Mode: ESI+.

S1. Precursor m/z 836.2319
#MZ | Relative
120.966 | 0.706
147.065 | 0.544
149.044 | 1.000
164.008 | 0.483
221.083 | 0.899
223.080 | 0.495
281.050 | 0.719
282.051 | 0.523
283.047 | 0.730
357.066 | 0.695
Fragments with one fitting formula: 149.044 C5H9O5+, 147.065 C6H11O4+. RT 3918 s.

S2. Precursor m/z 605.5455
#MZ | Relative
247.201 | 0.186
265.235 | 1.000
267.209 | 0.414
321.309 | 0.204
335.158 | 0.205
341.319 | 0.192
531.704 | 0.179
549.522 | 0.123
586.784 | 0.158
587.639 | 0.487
The ion is C39H73O4+. This scan alone may not settle the call. RT 3611 s.

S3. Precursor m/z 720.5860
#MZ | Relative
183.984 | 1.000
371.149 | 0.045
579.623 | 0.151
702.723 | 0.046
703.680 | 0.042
Ion formula probably C40H83NO7P+. This scan alone may not settle the call. Some main peaks are unassigned, so the spectrum may be mixed. RT 3614 s.

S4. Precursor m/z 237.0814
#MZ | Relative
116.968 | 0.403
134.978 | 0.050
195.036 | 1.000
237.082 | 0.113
Likely calcium adduct ion: CaC8H21O3S+. Estimated probability 0.93. RT 4192 s.

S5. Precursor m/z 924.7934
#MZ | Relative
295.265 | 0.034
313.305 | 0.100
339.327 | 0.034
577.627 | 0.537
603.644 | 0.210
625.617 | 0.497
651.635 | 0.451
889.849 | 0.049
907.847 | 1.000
Assigned ions: 603.644 C42H83O+, 577.627 C40H81O+. Ion formula probably C59H106NO6+. RT 4230 s.

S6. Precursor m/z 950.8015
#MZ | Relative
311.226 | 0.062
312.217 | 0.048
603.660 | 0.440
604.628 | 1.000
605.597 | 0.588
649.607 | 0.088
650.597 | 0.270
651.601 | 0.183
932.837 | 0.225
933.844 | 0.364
Ion formula probably C61H106NO6+. What was isolated is the M+2 isotope of that ion. RT 4220 s.

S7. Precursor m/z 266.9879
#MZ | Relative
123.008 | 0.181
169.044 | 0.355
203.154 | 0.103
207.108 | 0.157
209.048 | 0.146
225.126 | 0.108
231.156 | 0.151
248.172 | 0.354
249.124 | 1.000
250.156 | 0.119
Likely inorganic or metal-containing ion. This scan alone may not settle the call. Estimated probability 0.78. RT 4483 s.

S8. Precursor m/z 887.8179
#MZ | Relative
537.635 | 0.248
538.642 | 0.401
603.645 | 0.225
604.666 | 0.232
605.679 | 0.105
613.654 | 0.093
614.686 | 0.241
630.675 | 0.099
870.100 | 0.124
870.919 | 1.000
Ion formula probably C57H108NO5+. What was isolated is the M+1 isotope of that ion. RT 4336 s.

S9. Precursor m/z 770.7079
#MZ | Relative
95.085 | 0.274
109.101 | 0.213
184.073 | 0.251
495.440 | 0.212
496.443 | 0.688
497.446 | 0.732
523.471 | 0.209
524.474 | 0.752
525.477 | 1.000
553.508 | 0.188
Fragments with one fitting formula: 109.101 C8H13+, 95.085 C7H11+. RT 4178 s.

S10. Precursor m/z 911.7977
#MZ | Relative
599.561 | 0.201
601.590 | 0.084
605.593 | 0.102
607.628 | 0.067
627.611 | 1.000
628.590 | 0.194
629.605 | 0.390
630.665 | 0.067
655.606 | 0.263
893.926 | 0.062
The ion is C57H108NaO6+. This scan alone may not settle the call. RT 4368 s.

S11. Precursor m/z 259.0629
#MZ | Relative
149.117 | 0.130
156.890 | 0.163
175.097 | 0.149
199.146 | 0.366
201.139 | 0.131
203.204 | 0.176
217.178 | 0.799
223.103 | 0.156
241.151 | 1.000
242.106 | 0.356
No confident match or formula. RT 4511 s.

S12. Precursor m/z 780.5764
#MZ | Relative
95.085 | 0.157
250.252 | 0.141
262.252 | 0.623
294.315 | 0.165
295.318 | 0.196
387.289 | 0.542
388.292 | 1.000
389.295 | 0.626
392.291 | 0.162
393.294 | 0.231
Ion formula probably C45H81NO7P+. What was isolated is the M+2 isotope of that ion. Estimated probability 0.77. RT 3510 s.

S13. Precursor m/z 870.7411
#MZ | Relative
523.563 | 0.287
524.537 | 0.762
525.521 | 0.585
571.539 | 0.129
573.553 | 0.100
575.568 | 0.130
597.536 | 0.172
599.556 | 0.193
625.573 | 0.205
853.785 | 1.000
Ion formula probably C55H98NO6+. What was isolated is the M+2 isotope of that ion. RT 4165 s.

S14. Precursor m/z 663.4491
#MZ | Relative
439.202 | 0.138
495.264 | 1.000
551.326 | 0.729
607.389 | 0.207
Losses from the precursor: C4H8 to 607.389. Fragments: 607.389 C38H56O4P+, 551.326 C34H48O4P+, 495.264 C30H40O4P+, 439.202 C26H32O4P+. [M+H]+ of C42H63O4P; probably Tris(2,4-di-tert-butylphenyl)phosphate, CC(C)(C)c1ccc(OP(=O)(Oc2ccc(C(C)(C)C)cc2C(C)(C)C)Oc2ccc(C(C)(C)C)cc2C(C)(C)C)c(C(C)(C)C)c1 or a near isomer. Estimated probability 0.75. RT 3997 s.
Ranked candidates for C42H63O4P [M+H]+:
  Tris(2,4-di-tert-butylphenyl)phosphate, CC(C)(C)c1ccc(OP(=O)(Oc2ccc(C(C)(C)C)cc2C(C)(C)C)Oc2ccc(C(C)(C)C)cc2C(C)(C)C)c(C(C)(C)C)c1 0.40
  tris(3,5-ditert-butylphenyl) phosphate, CC(C)(C)c1cc(OP(=O)(Oc2cc(C(C)(C)C)cc(C(C)(C)C)c2)Oc2cc(C(C)(C)C)cc(C(C)(C)C)c2)cc(C(C)(C)C)c1 0.04
  something else 0.56

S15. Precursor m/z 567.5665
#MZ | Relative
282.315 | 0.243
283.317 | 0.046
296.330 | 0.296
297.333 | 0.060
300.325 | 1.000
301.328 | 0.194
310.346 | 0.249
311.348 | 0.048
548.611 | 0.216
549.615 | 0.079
Ion formula probably C37H75O3+. Another ion of the same compound would help confirm this. RT 4105 s.

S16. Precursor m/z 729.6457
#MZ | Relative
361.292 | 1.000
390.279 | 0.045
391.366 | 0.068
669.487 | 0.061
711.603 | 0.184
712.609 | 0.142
Ion formula probably C49H86NaO2+. This scan alone may not settle the call. RT 4506 s.

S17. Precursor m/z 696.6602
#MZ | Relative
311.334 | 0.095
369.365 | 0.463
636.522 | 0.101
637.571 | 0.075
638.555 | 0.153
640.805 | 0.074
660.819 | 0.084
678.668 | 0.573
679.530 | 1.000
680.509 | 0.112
Ion formula probably C47H86NO2+. This scan alone may not settle the call. RT 4456 s.

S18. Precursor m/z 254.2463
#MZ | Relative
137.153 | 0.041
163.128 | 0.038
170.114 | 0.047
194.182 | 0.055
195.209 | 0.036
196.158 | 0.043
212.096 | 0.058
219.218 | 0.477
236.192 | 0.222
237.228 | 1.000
The ion is C16H32NO+. This scan alone may not settle the call. Some main peaks are unassigned, so the spectrum may be mixed. RT 4721 s.

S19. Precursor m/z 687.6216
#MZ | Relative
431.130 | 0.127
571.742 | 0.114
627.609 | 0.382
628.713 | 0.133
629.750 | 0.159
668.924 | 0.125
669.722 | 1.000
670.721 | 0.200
Likely inorganic or metal-containing ion. Estimated probability 0.65. RT 4100 s.

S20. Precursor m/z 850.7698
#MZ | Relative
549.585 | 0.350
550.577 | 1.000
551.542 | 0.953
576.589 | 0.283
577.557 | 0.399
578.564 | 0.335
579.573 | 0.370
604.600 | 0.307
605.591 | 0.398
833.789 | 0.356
Ion formula probably C53H102NO6+. What was isolated is the M+2 isotope of that ion. RT 4230 s.

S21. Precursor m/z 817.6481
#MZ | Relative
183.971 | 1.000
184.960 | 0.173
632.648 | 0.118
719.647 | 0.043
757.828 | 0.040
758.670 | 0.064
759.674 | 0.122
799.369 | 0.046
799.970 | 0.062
Ion formula probably C48H90NaO8+. Another ion of the same compound would help confirm this. Some main peaks are unassigned, so the spectrum may be mixed. RT 3799 s.

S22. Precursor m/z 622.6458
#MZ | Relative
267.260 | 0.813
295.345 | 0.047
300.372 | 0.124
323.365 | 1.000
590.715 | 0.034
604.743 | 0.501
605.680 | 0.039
Ion formula probably C41H84NO2+. This scan alone may not settle the call. RT 4049 s.

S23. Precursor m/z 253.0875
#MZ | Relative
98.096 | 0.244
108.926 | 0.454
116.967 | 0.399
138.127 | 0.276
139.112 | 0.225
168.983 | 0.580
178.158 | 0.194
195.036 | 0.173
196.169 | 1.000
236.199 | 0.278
Fragments with one fitting formula: 139.112 C9H15O+. RT 4115 s.

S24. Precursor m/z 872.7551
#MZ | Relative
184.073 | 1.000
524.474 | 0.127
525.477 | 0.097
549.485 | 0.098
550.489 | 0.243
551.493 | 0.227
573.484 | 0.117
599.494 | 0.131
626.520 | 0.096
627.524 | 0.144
Unknown. RT 4187 s.

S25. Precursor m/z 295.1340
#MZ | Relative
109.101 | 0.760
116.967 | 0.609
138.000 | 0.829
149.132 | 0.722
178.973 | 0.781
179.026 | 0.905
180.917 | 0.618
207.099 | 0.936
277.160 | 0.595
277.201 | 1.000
Fragments with one fitting formula: 149.132 C11H17+, 109.101 C8H13+. RT 4555 s.

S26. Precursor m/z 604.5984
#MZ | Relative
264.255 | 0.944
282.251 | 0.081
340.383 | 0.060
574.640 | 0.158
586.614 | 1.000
The ion is C40H78NO2+. This scan alone may not settle the call. Some main peaks are unassigned, so the spectrum may be mixed. RT 3839 s.

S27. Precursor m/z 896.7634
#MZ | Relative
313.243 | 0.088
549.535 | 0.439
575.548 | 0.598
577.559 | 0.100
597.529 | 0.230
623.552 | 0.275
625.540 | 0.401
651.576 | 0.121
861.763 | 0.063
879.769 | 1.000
Ion formula probably C57H102NO6+. RT 4191 s.

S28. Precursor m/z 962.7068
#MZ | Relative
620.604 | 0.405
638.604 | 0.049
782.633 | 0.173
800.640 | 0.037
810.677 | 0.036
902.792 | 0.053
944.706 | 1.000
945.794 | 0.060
Ion formula probably C52H100NO14+. RT 3553 s.

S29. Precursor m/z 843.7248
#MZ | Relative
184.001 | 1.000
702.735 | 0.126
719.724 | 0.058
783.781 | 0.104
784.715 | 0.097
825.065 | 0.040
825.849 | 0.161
Ion formula probably C49H100N2O6P+. This scan alone may not settle the call. RT 3889 s.

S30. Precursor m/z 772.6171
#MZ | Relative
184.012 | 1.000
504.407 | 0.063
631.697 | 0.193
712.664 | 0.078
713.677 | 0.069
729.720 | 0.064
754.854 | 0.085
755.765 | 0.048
Ion formula probably C44H87NO7P+. Estimated probability 0.51. RT 3797 s.

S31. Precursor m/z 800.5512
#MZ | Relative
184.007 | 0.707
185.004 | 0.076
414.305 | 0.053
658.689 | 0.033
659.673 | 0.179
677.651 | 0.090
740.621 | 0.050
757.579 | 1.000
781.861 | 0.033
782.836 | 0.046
The ion is C45H80NNaO7P+. Another ion of the same compound would help confirm this. RT 3585 s.

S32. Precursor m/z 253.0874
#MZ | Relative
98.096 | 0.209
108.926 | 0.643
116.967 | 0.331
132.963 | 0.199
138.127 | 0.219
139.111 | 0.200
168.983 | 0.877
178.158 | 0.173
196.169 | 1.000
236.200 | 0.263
Fragments with one fitting formula: 139.111 C9H15O+. RT 4633 s.

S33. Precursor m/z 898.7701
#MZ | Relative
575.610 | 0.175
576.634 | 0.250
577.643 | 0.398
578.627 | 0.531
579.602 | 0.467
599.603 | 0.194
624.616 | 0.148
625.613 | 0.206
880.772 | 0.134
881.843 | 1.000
Ion formula probably C57H102NO6+. What was isolated is the M+2 isotope of that ion. RT 4198 s.

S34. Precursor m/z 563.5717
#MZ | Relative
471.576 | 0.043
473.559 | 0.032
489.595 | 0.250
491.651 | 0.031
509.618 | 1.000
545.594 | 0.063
Likely inorganic or metal-containing ion. Estimated probability 0.80. RT 4140 s.

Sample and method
Sample origin: Homo sapiens
Mass spectrometer: LTQ Orbitrap Velos
Study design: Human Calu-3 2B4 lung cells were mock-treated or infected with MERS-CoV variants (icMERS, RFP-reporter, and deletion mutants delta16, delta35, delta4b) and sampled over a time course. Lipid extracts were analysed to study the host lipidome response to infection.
This injection: method: lipidomics, positive mode; time: 12 hours; treatment: MERS-CoV delta35 mutant infection; material: Calu-3 2B4 cells
Dataset: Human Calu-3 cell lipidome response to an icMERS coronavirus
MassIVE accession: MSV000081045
